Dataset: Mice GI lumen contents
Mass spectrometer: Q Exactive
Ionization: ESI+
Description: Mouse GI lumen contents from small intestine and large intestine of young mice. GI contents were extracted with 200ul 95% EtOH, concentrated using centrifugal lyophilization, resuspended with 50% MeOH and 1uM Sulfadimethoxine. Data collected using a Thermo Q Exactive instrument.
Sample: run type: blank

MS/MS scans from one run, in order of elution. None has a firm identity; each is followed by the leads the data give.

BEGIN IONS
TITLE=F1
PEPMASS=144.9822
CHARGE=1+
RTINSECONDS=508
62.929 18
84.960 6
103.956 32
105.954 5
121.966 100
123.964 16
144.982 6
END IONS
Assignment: Likely inorganic or metal-containing ion.

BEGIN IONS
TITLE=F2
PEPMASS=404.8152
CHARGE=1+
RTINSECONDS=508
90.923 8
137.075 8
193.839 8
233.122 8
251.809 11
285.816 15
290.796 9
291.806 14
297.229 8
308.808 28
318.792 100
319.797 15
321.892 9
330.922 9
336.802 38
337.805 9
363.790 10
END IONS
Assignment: Likely inorganic or metal-containing ion.

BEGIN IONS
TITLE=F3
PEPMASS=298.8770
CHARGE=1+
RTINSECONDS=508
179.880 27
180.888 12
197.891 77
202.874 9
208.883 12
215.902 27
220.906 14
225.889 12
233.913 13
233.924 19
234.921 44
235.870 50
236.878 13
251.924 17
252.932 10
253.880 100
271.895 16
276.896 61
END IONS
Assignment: Likely inorganic or metal-containing ion.
